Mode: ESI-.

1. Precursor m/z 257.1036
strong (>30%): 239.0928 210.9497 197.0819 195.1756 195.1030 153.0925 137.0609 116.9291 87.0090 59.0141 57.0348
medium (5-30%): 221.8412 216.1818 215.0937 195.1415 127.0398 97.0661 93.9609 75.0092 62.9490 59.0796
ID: Losses from the precursor: H2O to 239.0928, C2H4O2 to 197.0819. Formula candidates: C12H17O6- (64% of fragment height). Under C12H17O6-: main product ions: 239.0928 C12H15O5-, 215.0937 C10H15O5-, 197.0819 C10H13O4-, 195.1030 C11H15O3-, 153.0925 C9H13O2-, 137.0609 C8H9O2-, 127.0398 C6H7O3-, 97.0661 C6H9O-, 87.0090 C3H3O3-, 75.0092 C2H3O3-, 59.0141 C2H3O2-, 57.0348 C3H5O-. The spectrum may be mixed. It comes off at 13.5 min. Collision energy 28.

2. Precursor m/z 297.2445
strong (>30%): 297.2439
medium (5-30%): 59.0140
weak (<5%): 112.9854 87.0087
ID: Ion formula probably C18H33O3-. Estimated probability 0.83. It comes off at 13.6 min. Collision energy 28.
Fragment ions: 297.2439 C18H33O3- (precursor); 87.0087 C3H3O3-; 59.0140 C2H3O2-

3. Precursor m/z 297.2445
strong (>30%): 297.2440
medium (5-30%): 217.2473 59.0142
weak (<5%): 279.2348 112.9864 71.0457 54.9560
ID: Ion formula probably C18H33O3-. The spectrum may be mixed. It comes off at 13.4 min. Collision energy 28.

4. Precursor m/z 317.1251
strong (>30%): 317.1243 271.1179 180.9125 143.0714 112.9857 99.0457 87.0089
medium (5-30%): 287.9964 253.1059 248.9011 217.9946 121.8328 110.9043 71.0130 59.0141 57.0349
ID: Ion formula probably C14H21O8-. Another ion of the same compound would help confirm this. It comes off at 13.5 min. Collision energy 28.

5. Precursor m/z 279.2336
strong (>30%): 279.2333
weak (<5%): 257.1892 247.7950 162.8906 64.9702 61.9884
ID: Ion formula probably C18H31O2-. It comes off at 13.6 min. Collision energy 28.

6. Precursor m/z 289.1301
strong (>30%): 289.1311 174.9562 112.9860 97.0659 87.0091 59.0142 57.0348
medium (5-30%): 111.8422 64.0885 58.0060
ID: Ion formula probably C13H21O7-. Another ion of the same compound would help confirm this. Estimated probability 0.76. It comes off at 13.6 min. Collision energy 28.
Fragment ions: 289.1311 C13H21O7- (precursor); 97.0659 C6H9O- (loss of C7H12O6); 87.0091 C3H3O3-; 59.0142 C2H3O2-; 57.0348 C3H5O-

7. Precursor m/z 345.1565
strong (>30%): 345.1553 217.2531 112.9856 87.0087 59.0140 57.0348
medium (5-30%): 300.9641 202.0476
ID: Probably not a sample metabolite as such: magnesium adduct ion, MgC15H28NO4Cl-. Estimated probability 0.52. It comes off at 13.6 min. Collision energy 28.

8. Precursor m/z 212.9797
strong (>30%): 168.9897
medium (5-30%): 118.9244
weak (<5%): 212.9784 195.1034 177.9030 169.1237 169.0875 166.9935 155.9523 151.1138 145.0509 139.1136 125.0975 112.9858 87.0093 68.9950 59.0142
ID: [M-H]- of C4HF7O2; best candidate, uncertain: PFBA, O=C(O)C(F)(F)C(F)(F)C(F)(F)F. Estimated probability 0.57. It comes off at 13.5 min. Collision energy 28.
Candidates for C4HF7O2 [M-H]-, with the chance of each: PFBA, O=C(O)C(F)(F)C(F)(F)C(F)(F)F, p=57%; other, p=43%
Fragment ions: 212.9784 C4F7O2- (precursor); 168.9897 C3F7- (loss of CO2)

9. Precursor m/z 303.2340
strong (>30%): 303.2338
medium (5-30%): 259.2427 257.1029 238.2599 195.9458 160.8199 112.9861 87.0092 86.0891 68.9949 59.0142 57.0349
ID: Composition C20H31O2-; not identified further. This scan alone may not settle the call. The spectrum may be mixed. It comes off at 13.5 min. Collision energy 28.

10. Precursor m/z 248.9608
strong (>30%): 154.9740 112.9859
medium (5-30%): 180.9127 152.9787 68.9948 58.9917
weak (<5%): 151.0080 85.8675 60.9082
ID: Likely inorganic or metal-containing ion. Estimated probability 0.80. It comes off at 13.6 min. Collision energy 28.

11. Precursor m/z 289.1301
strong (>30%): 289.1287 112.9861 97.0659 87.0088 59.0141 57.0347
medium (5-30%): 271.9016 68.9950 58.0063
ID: Ion formula probably C13H21O7-. Another ion of the same compound would help confirm this. Estimated probability 0.79. It comes off at 13.7 min. Collision energy 28.
Fragment ions: 289.1287 C13H21O7- (precursor); 97.0659 C6H9O- (loss of C7H12O6); 87.0088 C3H3O3-; 59.0141 C2H3O2-; 57.0347 C3H5O-

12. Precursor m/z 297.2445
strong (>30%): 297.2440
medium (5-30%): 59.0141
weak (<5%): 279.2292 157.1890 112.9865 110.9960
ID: Composition C18H33O3-; not identified further. It comes off at 13.7 min. Collision energy 28.

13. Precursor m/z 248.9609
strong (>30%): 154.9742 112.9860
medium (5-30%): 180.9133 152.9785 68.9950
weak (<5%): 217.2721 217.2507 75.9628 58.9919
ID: Likely inorganic or metal-containing ion. Estimated probability 0.80. It comes off at 13.7 min. Collision energy 28.

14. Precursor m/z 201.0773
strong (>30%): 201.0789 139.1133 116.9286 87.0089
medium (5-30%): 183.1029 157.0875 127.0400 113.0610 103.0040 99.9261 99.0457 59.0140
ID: Low-mass fragments fit 157.0875 C8H13O3-, 127.0400 C6H7O3-, 113.0610 C6H9O2-, 103.0040 C3H3O4-, 99.0457 C5H7O2-, 87.0089 C3H3O3-, 59.0140 C2H3O2-. The spectrum may be mixed. It comes off at 13.5 min. Collision energy 28.

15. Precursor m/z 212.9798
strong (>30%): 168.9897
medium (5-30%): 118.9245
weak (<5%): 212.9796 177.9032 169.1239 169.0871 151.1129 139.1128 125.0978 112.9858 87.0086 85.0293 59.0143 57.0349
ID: [M-H]- of C4HF7O2; best candidate, uncertain: PFBA, O=C(O)C(F)(F)C(F)(F)C(F)(F)F. Class: Alkyl halides. Estimated probability 0.57. It comes off at 13.6 min. Collision energy 28.
Candidates for C4HF7O2 [M-H]-, with the chance of each: PFBA, O=C(O)C(F)(F)C(F)(F)C(F)(F)F, p=57%; other, p=43%
Fragment ions: 212.9796 C4F7O2- (precursor); 168.9897 C3F7- (loss of CO2)

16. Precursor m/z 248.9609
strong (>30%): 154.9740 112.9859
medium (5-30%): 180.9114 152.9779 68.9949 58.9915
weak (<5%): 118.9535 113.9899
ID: Likely inorganic or metal-containing ion. Estimated probability 0.80. It comes off at 13.4 min. Collision energy 28.

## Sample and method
Sample origin: Mus musculus
Instrument: Thermo Q Exactive HF hybrid Orbitrap
Material: liver
Medium: standard chow diet
Study: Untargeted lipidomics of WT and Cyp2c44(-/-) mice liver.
